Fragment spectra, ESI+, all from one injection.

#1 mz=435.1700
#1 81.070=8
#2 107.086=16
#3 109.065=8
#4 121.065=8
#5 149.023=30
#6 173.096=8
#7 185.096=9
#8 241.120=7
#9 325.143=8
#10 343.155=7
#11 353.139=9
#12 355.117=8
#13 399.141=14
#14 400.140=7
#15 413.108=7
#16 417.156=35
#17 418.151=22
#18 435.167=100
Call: Small ions: 107.086 C8H11+, 81.070 C6H9+. No confident formula. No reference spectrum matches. Elutes at 262 s.

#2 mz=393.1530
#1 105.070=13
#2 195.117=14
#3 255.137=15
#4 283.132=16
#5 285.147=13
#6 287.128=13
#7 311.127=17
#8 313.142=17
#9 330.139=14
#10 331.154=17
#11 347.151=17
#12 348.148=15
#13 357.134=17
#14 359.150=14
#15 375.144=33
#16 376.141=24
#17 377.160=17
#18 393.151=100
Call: Losses from the precursor: H2O to 375.144, 2 H2O to 357.134. Small ions: 105.070 C8H9+. No confident formula. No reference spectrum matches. Elutes at 269 s.

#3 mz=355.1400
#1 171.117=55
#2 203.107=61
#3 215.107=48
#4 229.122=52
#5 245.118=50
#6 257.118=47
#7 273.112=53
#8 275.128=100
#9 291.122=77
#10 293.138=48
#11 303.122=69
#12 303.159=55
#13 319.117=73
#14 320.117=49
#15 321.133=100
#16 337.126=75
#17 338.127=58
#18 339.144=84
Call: Probably not a sample metabolite as such: calcium adduct ion, CaC14H28O6Na+. (p = 0.67). Elutes at 268 s.

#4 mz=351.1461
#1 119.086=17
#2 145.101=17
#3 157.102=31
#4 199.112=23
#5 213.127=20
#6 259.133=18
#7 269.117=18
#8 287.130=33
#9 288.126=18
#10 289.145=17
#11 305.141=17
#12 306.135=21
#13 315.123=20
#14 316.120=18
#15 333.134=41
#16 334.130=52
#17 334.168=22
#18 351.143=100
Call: Losses from the precursor: CH2O2 to 305.141, CH2O2 + H2O to 287.130. Small ions: 157.102 C12H13+, 145.101 C11H13+, 119.086 C9H11+. No confident formula. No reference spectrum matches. Elutes at 260 s.

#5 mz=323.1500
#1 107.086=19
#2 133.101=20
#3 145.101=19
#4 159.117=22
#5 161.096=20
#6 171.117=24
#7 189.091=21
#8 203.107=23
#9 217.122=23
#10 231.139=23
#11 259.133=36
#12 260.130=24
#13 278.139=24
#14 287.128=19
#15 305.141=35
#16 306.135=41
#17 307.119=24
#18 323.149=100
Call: Probably not a sample metabolite as such: calcium adduct ion, CaC14H28O4Na+. (p = 0.58). Elutes at 265 s.

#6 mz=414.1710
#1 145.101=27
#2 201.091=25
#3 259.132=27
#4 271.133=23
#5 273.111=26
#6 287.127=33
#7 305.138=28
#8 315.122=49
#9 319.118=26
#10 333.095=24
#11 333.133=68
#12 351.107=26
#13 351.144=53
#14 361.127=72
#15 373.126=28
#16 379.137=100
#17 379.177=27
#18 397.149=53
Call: Likely metal adduct ion. (p = 0.71). Elutes at 269 s.

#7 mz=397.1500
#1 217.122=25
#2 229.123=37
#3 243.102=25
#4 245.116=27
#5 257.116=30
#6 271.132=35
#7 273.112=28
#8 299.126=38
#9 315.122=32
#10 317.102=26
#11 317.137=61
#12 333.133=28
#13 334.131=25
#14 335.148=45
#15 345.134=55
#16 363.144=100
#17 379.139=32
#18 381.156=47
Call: Likely metal adduct ion. (p = 0.77). Elutes at 266 s.

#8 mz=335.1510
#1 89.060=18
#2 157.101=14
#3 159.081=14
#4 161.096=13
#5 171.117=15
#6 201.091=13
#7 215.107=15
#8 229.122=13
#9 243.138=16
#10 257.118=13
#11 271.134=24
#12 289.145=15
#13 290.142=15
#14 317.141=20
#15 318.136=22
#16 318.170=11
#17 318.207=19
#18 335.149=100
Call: Best ion formula, uncertain: C18H23O6+. A better scan would help confirm this. (p = 0.61). Elutes at 263 s.
Fragment ions: m/z 89.060 C4H9O2+; m/z 157.101 C12H13+; m/z 159.081 C11H11O+; m/z 161.096 C11H13O+; m/z 171.117 C13H15+; m/z 201.091 C13H13O2+; m/z 215.107 C14H15O2+; m/z 229.122 C15H17O2+; m/z 243.138 C16H19O2+ (C2H4O4 lost); m/z 257.118 C16H17O3+ (C2H6O3 lost); m/z 271.134 C17H19O3+ (CH2O2 + H2O lost); m/z 289.145 C17H21O4+ (CH2O2 lost); m/z 335.149 C18H23O6+ (precursor)

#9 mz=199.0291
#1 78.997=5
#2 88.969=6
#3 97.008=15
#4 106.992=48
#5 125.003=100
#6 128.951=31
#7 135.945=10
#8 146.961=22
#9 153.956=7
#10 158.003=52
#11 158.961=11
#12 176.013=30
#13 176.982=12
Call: Likely inorganic or metal-containing ion. A better scan would help confirm this. (p = 0.78). Elutes at 270 s.

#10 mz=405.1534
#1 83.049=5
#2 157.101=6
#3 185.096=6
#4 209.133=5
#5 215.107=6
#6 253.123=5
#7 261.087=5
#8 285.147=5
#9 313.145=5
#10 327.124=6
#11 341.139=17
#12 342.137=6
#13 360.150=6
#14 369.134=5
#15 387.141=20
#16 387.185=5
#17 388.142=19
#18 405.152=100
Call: Best ion formula, uncertain: C21H25O8+. (p = 0.82). Elutes at 268 s.
Fragment ions: m/z 83.049 C5H7O+; m/z 157.101 C12H13+; m/z 185.096 C13H13O+; m/z 209.133 C16H17+; m/z 215.107 C14H15O2+; m/z 253.123 C17H17O2+; m/z 285.147 C18H21O3+; m/z 313.145 C19H21O4+ (C2H4O4 lost); m/z 327.124 C19H19O5+ (C2H6O3 lost); m/z 341.139 C20H21O5+ (CH2O2 + H2O lost); m/z 369.134 C21H21O6+ (2 H2O lost); m/z 405.152 C21H25O8+ (precursor)

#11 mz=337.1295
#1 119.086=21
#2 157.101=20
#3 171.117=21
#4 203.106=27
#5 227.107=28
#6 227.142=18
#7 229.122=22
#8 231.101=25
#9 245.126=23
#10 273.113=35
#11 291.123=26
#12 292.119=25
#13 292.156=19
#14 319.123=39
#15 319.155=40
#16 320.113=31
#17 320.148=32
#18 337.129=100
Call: Best ion formula, uncertain: C17H21O7+. A better scan would help confirm this. (p = 0.82). Elutes at 260 s.
Fragment ions: m/z 119.086 C9H11+; m/z 157.101 C12H13+; m/z 171.117 C13H15+; m/z 203.106 C13H15O2+; m/z 227.107 C15H15O2+; m/z 229.122 C15H17O2+; m/z 231.101 C14H15O3+; m/z 273.113 C16H17O4+ (CH2O2 + H2O lost); m/z 291.123 C16H19O5+ (CH2O2 lost); m/z 337.129 C17H21O7+ (precursor)

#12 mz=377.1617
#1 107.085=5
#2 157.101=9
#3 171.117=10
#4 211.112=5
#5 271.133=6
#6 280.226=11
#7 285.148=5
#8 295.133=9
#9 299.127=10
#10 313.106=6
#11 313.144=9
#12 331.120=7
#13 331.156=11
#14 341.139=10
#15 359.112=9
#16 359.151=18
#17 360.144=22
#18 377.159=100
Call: Best ion formula, uncertain: C20H25O7+. A better scan would help confirm this. (p = 0.65). Elutes at 269 s.
Fragment ions: m/z 107.085 C8H11+; m/z 157.101 C12H13+; m/z 171.117 C13H15+; m/z 211.112 C15H15O+; m/z 271.133 C17H19O3+; m/z 285.148 C18H21O3+ (C2H4O4 lost); m/z 295.133 C19H19O3+ (CH6O4 lost); m/z 299.127 C18H19O4+ (C2H6O3 lost); m/z 313.106 C18H17O5+ (C2H8O2 lost); m/z 313.144 C19H21O4+ (CH2O2 + H2O lost); m/z 331.156 C19H23O5+ (CH2O2 lost); m/z 341.139 C20H21O5+ (2 H2O lost); m/z 359.151 C20H23O6+ (H2O lost); m/z 377.159 C20H25O7+ (precursor)
Chance of each structure for C20H24O7 [M+H]+: 0.27 Ailanthone, C=C1C(O)C2(O)OCC34C(CC5C(C)=CC(=O)C(O)C5(C)C23)OC(=O)CC14; 0.05 Shinjudilactone, CC1=CC(=O)C(O)C2(C)C1CC1OC(=O)CC3C(C)C4(O)C(=O)OCC13C42; 0.68 not listed

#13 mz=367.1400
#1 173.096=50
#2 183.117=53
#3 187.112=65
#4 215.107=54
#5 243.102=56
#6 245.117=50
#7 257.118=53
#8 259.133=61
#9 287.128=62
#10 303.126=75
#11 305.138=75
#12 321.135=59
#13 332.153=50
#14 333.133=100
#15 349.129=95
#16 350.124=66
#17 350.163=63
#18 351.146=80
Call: Likely metal adduct ion. (p = 0.66). Elutes at 257 s.

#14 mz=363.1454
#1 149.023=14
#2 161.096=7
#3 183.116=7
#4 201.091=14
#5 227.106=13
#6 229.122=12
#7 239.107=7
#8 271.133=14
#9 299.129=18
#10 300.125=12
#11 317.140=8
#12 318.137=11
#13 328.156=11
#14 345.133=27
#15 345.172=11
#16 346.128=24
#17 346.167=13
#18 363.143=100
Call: Best ion formula, uncertain: C19H23O7+. A better scan would help confirm this. (p = 0.78). Elutes at 259 s.
Fragment ions: m/z 149.023 C8H5O3+; m/z 161.096 C11H13O+; m/z 183.116 C14H15+; m/z 201.091 C13H13O2+; m/z 227.106 C15H15O2+; m/z 229.122 C15H17O2+; m/z 239.107 C16H15O2+; m/z 271.133 C17H19O3+ (C2H4O4 lost); m/z 299.129 C18H19O4+ (CH2O2 + H2O lost); m/z 317.140 C18H21O5+ (CH2O2 lost); m/z 345.133 C19H21O6+ (H2O lost); m/z 363.143 C19H23O7+ (precursor)
Chance of each structure for C19H22O7 [M+H]+: 0.09 Nagilactone C, CC(C)c1oc(=O)cc2c1C(O)C1OC(=O)C3(C)C(O)C4OC4C2(C)C13; 0.03 Diosbulbin C, CC12CC(c3ccoc3)OC13CC(OC3=O)C1C(C(=O)O)CC(O)CC12; 0.03 CC(CO)C1OC(=O)C=C2C3(C)CC4OC4C4(C)C(=O)OC(C34)C3OC213; 0.85 not listed

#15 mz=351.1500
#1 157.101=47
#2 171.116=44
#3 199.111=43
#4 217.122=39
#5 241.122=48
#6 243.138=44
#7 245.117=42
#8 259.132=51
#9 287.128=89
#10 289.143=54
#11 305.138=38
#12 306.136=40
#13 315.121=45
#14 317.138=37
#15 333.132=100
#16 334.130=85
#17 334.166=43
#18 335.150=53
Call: Probably not a sample metabolite as such: calcium adduct ion, CaC14H31O5S+. (p = 0.57). Elutes at 266 s.

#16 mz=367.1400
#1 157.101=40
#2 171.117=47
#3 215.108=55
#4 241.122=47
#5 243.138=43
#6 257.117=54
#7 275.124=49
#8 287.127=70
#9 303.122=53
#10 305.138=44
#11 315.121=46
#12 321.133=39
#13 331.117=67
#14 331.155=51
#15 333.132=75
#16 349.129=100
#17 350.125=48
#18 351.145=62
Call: Likely metal adduct ion. (p = 0.66). Elutes at 262 s.

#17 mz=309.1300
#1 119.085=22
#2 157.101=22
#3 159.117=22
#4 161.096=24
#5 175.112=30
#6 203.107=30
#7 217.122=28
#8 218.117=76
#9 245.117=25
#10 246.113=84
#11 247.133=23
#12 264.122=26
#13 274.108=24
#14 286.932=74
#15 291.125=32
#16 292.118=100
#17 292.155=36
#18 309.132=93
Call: Best ion formula, uncertain: C16H21O6+. Elutes at 268 s.

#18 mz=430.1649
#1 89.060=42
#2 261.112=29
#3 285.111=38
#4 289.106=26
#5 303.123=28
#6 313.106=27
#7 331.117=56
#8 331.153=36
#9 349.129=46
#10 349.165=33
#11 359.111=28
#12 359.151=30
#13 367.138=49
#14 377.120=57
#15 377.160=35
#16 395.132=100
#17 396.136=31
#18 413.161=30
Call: Small ions: 89.060 C4H9O2+. Possible markers: 89.060 (polyethylene glycol unit). No confident formula. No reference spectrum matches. Elutes at 256 s.

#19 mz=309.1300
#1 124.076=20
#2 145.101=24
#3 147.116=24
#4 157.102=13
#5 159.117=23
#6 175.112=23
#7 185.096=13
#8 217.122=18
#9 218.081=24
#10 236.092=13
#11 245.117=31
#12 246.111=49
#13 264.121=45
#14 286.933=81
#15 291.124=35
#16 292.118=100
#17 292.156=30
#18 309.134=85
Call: Best ion formula, uncertain: C16H21O6+. (p = 0.63). Elutes at 263 s.
Fragment ions: m/z 145.101 C11H13+; m/z 147.116 C11H15+; m/z 157.102 C12H13+; m/z 159.117 C12H15+; m/z 175.112 C12H15O+; m/z 185.096 C13H13O+; m/z 217.122 C14H17O2+ (C2H4O4 lost); m/z 245.117 C15H17O3+ (CH2O2 + H2O lost); m/z 291.124 C16H19O5+ (H2O lost); m/z 309.134 C16H21O6+ (precursor)

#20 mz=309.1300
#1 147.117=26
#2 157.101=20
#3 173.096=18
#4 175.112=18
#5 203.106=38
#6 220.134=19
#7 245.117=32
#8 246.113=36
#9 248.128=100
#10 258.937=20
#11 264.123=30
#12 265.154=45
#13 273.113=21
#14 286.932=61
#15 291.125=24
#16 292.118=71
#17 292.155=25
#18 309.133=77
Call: Best ion formula, uncertain: C16H21O6+. Elutes at 257 s.

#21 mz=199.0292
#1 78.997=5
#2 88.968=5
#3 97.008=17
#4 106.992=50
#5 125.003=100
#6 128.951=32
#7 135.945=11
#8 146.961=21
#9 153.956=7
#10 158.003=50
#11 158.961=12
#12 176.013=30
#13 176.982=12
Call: Likely inorganic or metal-containing ion. A better scan would help confirm this. (p = 0.78). Elutes at 264 s.

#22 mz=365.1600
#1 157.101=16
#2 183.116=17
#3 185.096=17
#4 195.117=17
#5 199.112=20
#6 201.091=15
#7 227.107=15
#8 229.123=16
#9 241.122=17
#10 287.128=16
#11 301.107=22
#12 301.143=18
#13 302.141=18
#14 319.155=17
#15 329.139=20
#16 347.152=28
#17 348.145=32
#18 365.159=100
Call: Likely formula C19H24O7 ([M+H]+, ion C19H25O7+). (p = 0.80). Elutes at 265 s.
Fragment ions: m/z 157.101 C12H13+; m/z 183.116 C14H15+; m/z 185.096 C13H13O+; m/z 195.117 C15H15+; m/z 199.112 C14H15O+; m/z 201.091 C13H13O2+; m/z 227.107 C15H15O2+; m/z 229.123 C15H17O2+; m/z 241.122 C16H17O2+; m/z 287.128 C17H19O4+ (C2H6O3 lost); m/z 301.107 C17H17O5+ (C2H8O2 lost); m/z 301.143 C18H21O4+ (CH2O2 + H2O lost); m/z 319.155 C18H23O5+ (CH2O2 lost); m/z 329.139 C19H21O5+ (2 H2O lost); m/z 365.159 C19H25O7+ (precursor)
Chance of each structure for C19H24O7 [M+H]+: 0.10 Nagilactone B, CC(C)c1oc(=O)cc2c1C(O)C1OC(=O)C3(C)CC(O)C(O)C2(C)C13; 0.06 COC(=O)C1C2C3(C)CC(O)C(O)C2(OC3=O)C2CCC3CC12CC3=O; 0.04 CC1(O)CC23CC1CCC2C12OC(=O)C(C)(C4OC4C1O)C2C3C(=O)O; 0.80 not listed

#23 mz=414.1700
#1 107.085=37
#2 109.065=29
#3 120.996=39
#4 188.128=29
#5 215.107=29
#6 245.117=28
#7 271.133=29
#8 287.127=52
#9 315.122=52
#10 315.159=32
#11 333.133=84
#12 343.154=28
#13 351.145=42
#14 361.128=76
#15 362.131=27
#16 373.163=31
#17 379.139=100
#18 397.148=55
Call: Likely metal adduct ion. (p = 0.61). Elutes at 262 s.

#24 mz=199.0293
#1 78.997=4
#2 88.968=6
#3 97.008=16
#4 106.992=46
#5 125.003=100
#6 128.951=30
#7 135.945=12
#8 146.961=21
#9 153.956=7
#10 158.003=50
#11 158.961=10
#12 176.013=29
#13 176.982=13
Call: Likely inorganic or metal-containing ion. A better scan would help confirm this. (p = 0.78). Elutes at 258 s.

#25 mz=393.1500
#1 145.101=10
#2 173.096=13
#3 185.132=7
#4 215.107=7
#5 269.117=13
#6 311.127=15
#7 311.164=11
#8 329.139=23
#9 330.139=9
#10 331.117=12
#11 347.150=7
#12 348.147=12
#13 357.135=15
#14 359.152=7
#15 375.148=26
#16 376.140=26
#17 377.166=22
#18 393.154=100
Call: Small ions: 145.101 C11H13+. No confident formula. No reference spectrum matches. Elutes at 258 s.

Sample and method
Source given for the study: environmental samples
Mass spectrometer: Q Exactive
Preparation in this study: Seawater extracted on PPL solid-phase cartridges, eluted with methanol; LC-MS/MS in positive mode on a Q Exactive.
Material: seawater dissolved organic matter
Method: positive mode
Extract: PPL solid-phase extraction
Study: Marine DOM Hawaii K-Bay Survey
Keywords: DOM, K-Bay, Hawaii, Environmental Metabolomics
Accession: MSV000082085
